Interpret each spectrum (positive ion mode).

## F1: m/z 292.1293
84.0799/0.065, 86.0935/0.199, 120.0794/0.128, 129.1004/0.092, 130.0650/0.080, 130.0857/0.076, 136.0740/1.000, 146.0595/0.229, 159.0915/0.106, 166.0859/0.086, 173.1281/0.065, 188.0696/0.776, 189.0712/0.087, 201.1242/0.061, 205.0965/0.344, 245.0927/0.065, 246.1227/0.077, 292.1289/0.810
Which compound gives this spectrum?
The ion is C14H18N3O4+. Confidence 0.99. Elutes at 124 s.
Assigned peaks: m/z 84.0799 C5H10N+; m/z 120.0794 C8H10N+ (C6H8N2O4 lost); m/z 130.0650 C9H8N+ (C5H10N2O4 lost); m/z 130.0857 C6H12NO2+ (C8H6N2O2 lost); m/z 146.0595 C9H8NO+ (C5H10N2O3 lost); m/z 159.0915 C10H11N2+ (C4H7NO4 lost); m/z 166.0859 C9H12NO2+ (C5H6N2O2 lost); m/z 188.0696 C11H10NO2+ (C3H8N2O2 lost); m/z 205.0965 C11H13N2O2+ (C3H5NO2 lost); m/z 246.1227 C13H16N3O2+ (CH2O2 lost); m/z 292.1289 C14H18N3O4+ (precursor)
Candidates for C14H17N3O4 [M+H]+, with the chance of each: NC(CO)C(=O)NC(Cc1c[nH]c2ccccc12)C(=O)O: 0.30; Trp-Ser, NC(Cc1c[nH]c2ccccc12)C(=O)NC(CO)C(=O)O: 0.03; none of these: 0.67

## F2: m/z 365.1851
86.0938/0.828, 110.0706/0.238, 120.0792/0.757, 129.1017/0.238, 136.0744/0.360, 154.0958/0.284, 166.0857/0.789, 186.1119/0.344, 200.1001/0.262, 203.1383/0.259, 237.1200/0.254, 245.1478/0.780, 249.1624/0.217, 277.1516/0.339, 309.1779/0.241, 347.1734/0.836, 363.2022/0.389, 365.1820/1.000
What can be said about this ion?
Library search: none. No formula scored well. Neutral losses: H2O to 347.1734. Fragments with one fitting formula: 129.1017 C6H13N2O+, 110.0706 C5H8N3+. Often a marker: 110.0706 (histidine immonium); isomers are possible. Elutes at 125 s.

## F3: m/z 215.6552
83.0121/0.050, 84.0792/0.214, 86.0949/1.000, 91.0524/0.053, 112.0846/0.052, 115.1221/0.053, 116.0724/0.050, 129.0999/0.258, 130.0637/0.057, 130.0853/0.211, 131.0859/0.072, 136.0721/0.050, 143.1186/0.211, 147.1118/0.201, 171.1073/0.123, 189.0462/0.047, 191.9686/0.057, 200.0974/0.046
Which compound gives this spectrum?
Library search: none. No formula scored well. Elutes at 125 s.

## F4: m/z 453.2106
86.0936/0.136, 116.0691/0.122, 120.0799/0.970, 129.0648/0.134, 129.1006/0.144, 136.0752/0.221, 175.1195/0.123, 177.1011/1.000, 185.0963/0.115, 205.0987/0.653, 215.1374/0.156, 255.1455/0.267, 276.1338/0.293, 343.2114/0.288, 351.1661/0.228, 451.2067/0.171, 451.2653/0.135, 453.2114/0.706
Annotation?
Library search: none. No formula scored well. Fragments with one fitting formula: 136.0752 C8H10NO+, 129.0648 C5H9N2O2+, 120.0799 C8H10N+. Often a marker: 136.0752 (tyrosine immonium), 120.0799 (phenylalanine immonium); isomers are possible. Elutes at 125 s.

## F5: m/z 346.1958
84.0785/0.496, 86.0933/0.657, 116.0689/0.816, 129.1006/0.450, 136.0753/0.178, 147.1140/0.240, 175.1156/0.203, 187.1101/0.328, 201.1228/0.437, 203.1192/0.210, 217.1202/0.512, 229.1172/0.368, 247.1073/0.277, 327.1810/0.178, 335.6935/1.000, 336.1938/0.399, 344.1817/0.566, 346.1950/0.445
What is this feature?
Tentative composition C15H28N3O6+. A better scan would help confirm this. Elutes at 125 s.

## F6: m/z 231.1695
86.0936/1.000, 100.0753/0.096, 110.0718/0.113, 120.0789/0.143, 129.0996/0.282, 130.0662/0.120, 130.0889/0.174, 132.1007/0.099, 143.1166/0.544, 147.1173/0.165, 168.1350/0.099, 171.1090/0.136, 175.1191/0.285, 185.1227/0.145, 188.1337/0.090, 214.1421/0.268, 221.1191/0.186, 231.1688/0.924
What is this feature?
Ion C11H23N2O3+, likely [M+H]+ of C11H22N2O3; structure open. Elutes at 126 s.

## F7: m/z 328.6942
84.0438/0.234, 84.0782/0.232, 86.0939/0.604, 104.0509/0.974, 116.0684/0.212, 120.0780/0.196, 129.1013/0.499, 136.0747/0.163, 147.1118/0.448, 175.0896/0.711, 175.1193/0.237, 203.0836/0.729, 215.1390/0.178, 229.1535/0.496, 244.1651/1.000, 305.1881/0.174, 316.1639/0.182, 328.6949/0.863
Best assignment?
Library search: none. No formula scored well. Fragments with one fitting formula: 84.0438 C4H6NO+. Often a marker: 84.0438 (glutamate or glutamine fragment); isomers are possible. Elutes at 126 s.

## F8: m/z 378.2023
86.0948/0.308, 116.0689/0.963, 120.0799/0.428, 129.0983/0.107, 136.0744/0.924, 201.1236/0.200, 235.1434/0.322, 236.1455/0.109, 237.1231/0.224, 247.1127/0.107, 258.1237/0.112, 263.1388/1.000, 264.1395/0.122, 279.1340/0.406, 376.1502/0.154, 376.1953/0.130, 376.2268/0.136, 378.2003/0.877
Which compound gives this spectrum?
Tentative composition C19H28N3O5+. A better scan would help confirm this. Confidence 0.71. Elutes at 127 s.
Assigned peaks: m/z 120.0799 C8H10N+; m/z 136.0744 C8H10NO+; m/z 235.1434 C13H19N2O2+ (C6H9NO3 lost); m/z 237.1231 C12H17N2O3+ (C7H11NO2 lost); m/z 263.1388 C14H19N2O3+ (C5H9NO2 lost); m/z 279.1340 C14H19N2O4+ (C5H9NO lost); m/z 378.2003 C19H28N3O5+ (precursor)
Candidates for C19H27N3O5 [M+H]+, with the chance of each: Val-Tyr-Pro, CC(C)C(N)C(=O)NC(Cc1ccc(O)cc1)C(=O)N1CCCC1C(=O)O: 0.24; Tyr-Val-Pro, CC(C)C(NC(=O)C(N)Cc1ccc(O)cc1)C(=O)N1CCCC1C(=O)O: 0.03; none of these: 0.73

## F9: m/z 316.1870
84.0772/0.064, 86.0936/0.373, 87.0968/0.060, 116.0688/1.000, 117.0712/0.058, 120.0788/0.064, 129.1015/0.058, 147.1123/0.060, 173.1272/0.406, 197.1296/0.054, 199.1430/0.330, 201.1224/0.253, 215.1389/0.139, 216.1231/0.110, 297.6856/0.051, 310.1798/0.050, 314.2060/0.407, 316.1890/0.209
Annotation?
Ion C14H26N3O5+, likely [M+H]+ of C14H25N3O5; structure open. Elutes at 127 s.

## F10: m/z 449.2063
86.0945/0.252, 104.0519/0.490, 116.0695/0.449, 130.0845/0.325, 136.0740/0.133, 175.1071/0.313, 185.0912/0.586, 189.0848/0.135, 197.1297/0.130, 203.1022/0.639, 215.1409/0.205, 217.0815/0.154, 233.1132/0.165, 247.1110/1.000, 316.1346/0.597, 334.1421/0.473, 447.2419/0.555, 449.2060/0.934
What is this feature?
[M+H]+ of C18H32N4O7S; a weak lead is CSCCC(NC(=O)C(NC(=O)C(N)C(C)O)C(C)O)C(=O)N1CCCC1C(=O)O or something close to it. Class: Carboxylic acids and derivatives. Confidence 0.51. Elutes at 128 s.
Assigned peaks: m/z 104.0519 C4H10NS+; m/z 116.0695 C5H10NO2+; m/z 136.0740 C6H8N4+•; m/z 175.1071 C7H15N2O3+; m/z 185.0912 C8H13N2O3+; m/z 203.1022 C8H15N2O4+; m/z 217.0815 C8H13N2O5+; m/z 233.1132 C9H17N2O5+; m/z 247.1110 C10H19N2O3S+; m/z 316.1346 C16H20N4OS+•; m/z 334.1421 C13H24N3O5S+ (C5H9NO2 lost); m/z 449.2060 C18H33N4O7S+ (precursor)
Candidates for C18H32N4O7S [M+H]+, with the chance of each: CSCCC(NC(=O)C(NC(=O)C(N)C(C)O)C(C)O)C(=O)N1CCCC1C(=O)O: 0.43; none of these: 0.57

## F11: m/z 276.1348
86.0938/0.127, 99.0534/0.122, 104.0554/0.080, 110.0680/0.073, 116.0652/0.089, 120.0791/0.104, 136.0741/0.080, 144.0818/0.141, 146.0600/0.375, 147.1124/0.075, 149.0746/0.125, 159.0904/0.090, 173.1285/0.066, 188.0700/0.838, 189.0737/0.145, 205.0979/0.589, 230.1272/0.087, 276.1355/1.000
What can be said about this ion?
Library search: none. No formula scored well. Neutral losses: CH2O2 to 230.1272. Fragments with one fitting formula: 159.0904 C10H11N2+. Elutes at 130 s.

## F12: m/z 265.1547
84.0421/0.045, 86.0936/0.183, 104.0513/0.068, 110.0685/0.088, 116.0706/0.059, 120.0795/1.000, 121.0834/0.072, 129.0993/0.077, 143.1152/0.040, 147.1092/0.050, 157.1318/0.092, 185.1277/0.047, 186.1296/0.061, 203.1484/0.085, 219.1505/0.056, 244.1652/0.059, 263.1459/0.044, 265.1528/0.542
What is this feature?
Ion C14H21N2O3+, likely [M+H]+ of C14H20N2O3; structure open. A better scan would help confirm this. Confidence 0.73. Elutes at 130 s.
Assigned peaks: m/z 116.0706 C5H10NO2+ (C9H11NO lost); m/z 120.0795 C8H10N+ (C6H11NO3 lost); m/z 185.1277 C9H17N2O2+ (C5H4O lost); m/z 265.1528 C14H21N2O3+ (precursor)
Candidates for C14H20N2O3 [M+H]+, with the chance of each: 2-(5-aminopentanoylamino)-3-phenylpropanoic acid, NCCCCC(=O)NC(Cc1ccccc1)C(=O)O: 0.15; Phenamide, CC(C)(N)CC(=O)NC(Cc1ccccc1)C(=O)O: 0.07; 2-(4-aminopentanoylamino)-3-phenylpropanoic acid, CC(N)CCC(=O)NC(Cc1ccccc1)C(=O)O: 0.04; Valylphenylalanine, CC(C)C(N)C(=O)NC(Cc1ccccc1)C(=O)O: 0.03; 2-[(3-amino-2-methylbutanoyl)amino]-3-phenylpropanoic acid, CC(N)C(C)C(=O)NC(Cc1ccccc1)C(=O)O: 0.03; none of these: 0.68

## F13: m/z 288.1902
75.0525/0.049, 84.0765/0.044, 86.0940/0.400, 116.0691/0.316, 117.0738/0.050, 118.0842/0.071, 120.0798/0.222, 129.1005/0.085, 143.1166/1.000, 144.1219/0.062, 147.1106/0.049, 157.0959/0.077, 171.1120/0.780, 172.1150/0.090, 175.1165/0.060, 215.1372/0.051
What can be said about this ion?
Ion C13H26N3O4+, likely [M+H]+ of C13H25N3O4; structure open. A better scan would help confirm this. Confidence 0.72. Elutes at 133 s.
Assigned peaks: m/z 116.0691 C5H10NO2+ (C8H16N2O2 lost); m/z 120.0798 C8H10N+ (C5H16N2O4 lost); m/z 143.1166 C7H15N2O+ (C6H11NO3 lost); m/z 157.0959 C7H13N2O2+ (C6H13NO2 lost); m/z 171.1120 C8H15N2O2+ (C5H11NO2 lost); m/z 215.1372 C10H19N2O3+ (C3H7NO lost)
Candidates for C13H25N3O4 [M+H]+, with the chance of each: Ile-Gly-Val, CCC(C)C(N)C(=O)NCC(=O)NC(C(=O)O)C(C)C: 0.10; Gly-Ile-Val, CCC(C)C(NC(=O)CN)C(=O)NC(C(=O)O)C(C)C: 0.06; Gly-Leu-Val, CC(C)CC(NC(=O)CN)C(=O)NC(C(=O)O)C(C)C: 0.04; Leu-Gly-Val, CC(C)CC(N)C(=O)NCC(=O)NC(C(=O)O)C(C)C: 0.04; none of these: 0.76

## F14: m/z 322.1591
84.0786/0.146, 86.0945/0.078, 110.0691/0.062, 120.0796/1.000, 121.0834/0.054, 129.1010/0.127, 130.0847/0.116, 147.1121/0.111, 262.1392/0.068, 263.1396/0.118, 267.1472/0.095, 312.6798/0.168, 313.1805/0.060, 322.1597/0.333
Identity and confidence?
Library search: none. No formula scored well. Fragments with one fitting formula: 147.1121 C6H15N2O2+, 120.0796 C8H10N+. Often a marker: 120.0796 (phenylalanine immonium); isomers are possible. Elutes at 134 s.

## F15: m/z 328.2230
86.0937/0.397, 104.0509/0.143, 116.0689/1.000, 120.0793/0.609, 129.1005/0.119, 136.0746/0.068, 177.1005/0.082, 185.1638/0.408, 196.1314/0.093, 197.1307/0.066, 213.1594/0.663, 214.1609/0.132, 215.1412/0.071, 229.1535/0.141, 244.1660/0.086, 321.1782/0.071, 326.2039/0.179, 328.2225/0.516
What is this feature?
The ion is C16H30N3O4+. A better scan would help confirm this. Elutes at 135 s.

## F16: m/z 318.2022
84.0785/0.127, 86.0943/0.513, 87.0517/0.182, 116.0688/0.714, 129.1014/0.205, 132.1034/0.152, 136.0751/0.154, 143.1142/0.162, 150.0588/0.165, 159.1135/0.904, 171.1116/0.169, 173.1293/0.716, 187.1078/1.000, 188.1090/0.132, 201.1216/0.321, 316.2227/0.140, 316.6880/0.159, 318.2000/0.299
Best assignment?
The ion is C14H28N3O5+. A better scan would help confirm this. Elutes at 136 s.

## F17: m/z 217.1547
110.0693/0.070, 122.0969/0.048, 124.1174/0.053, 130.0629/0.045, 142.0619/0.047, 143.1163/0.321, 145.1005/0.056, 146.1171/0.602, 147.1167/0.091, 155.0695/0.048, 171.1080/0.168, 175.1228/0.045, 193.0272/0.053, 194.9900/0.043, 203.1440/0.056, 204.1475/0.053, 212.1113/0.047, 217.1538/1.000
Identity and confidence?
Tentative composition C10H21N2O3+. Class: Carboxylic acids and derivatives. Confidence 0.53. Elutes at 137 s.
Assigned peaks: m/z 143.1163 C7H15N2O+ (C3H6O2 lost); m/z 146.1171 C7H16NO2+ (C3H5NO lost); m/z 217.1538 C10H21N2O3+ (precursor)

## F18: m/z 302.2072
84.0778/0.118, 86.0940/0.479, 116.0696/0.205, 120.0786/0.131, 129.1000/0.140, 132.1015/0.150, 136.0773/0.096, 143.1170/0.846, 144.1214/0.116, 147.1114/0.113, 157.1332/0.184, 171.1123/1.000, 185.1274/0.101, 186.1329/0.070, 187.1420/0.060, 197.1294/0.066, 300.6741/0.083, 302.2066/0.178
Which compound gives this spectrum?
Ion C14H28N3O4+, likely [M+H]+ of C14H27N3O4; structure open. A better scan would help confirm this. Confidence 0.91. Elutes at 138 s.
Assigned peaks: m/z 116.0696 C5H10NO2+ (C9H18N2O2 lost); m/z 132.1015 C6H14NO2+ (C8H14N2O2 lost); m/z 143.1170 C7H15N2O+ (C7H13NO3 lost); m/z 147.1114 C6H15N2O2+ (C8H13NO2 lost); m/z 157.1332 C8H17N2O+ (C6H11NO3 lost); m/z 171.1123 C8H15N2O2+ (C6H13NO2 lost); m/z 185.1274 C9H17N2O2+ (C5H11NO2 lost); m/z 302.2066 C14H28N3O4+ (precursor)

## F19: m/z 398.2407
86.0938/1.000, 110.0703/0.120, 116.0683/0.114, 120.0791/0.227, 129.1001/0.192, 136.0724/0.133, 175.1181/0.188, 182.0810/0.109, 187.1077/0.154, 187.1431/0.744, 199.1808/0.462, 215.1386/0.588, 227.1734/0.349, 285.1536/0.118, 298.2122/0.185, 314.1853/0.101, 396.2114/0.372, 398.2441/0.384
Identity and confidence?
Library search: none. No formula scored well. Fragments with one fitting formula: 110.0703 C5H8N3+. Elutes at 141 s.

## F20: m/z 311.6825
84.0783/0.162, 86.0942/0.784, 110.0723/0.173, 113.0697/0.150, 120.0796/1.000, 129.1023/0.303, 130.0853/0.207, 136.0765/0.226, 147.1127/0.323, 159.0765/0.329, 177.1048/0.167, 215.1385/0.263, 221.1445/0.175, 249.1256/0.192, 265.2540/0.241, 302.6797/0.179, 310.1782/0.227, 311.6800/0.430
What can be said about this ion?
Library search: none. No formula scored well. Elutes at 142 s.

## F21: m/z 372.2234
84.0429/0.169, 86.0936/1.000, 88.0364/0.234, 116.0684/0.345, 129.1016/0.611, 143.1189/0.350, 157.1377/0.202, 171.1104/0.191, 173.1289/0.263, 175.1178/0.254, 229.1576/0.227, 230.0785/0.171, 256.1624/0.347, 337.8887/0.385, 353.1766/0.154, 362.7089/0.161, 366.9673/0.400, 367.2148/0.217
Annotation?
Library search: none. No formula scored well. Elutes at 144 s.

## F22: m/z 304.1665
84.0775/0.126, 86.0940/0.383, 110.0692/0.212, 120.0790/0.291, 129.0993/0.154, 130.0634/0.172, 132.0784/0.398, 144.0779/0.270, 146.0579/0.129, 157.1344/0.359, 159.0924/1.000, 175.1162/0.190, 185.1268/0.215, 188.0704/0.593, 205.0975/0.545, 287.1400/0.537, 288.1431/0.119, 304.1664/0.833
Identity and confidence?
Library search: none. No formula scored well. Neutral losses: NH3 to 287.1400. Elutes at 147 s.

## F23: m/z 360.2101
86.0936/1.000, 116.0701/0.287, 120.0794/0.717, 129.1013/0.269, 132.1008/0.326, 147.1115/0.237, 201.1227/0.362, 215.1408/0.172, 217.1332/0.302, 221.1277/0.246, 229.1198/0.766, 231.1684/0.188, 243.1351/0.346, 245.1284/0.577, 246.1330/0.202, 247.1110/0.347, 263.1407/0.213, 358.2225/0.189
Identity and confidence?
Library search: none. No formula scored well. Fragments with one fitting formula: 147.1115 C6H15N2O2+, 116.0701 C5H10NO2+. Elutes at 150 s.

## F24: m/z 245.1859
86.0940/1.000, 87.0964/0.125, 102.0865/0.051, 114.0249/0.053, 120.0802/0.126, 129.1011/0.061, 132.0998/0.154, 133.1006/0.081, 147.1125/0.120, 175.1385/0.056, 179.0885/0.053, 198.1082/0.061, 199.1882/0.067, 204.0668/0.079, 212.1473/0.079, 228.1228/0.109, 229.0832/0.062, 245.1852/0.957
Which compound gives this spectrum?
Ion C12H25N2O3+, likely [M+H]+ of C12H24N2O3; structure open. Elutes at 151 s.

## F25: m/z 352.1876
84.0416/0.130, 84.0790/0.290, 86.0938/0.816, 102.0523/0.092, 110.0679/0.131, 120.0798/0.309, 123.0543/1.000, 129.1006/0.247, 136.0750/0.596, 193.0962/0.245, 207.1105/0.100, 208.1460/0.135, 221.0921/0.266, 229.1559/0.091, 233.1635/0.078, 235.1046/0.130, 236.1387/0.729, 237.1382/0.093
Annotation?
Tentative composition C17H26N3O5+. Confidence 0.59. Elutes at 151 s.
Assigned peaks: m/z 120.0798 C8H10N+; m/z 123.0543 C6H7N2O+; m/z 136.0750 C8H10NO+; m/z 193.0962 C10H13N2O2+ (C7H13NO3 lost); m/z 208.1460 C13H20O2+•; m/z 221.0921 C11H13N2O3+ (C6H13NO2 lost); m/z 233.1635 C14H21N2O+ (C3H5NO4 lost); m/z 236.1387 C12H18N3O2+ (C5H8O3 lost); m/z 237.1382 C16H17N2+ (CH9NO5 lost)

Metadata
Species: Mus musculus
Instrument: maXis
Preparation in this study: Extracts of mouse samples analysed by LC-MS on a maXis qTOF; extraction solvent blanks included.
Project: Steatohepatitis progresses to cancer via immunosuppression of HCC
Tags: HCC, NAFLD, NASH
MassIVE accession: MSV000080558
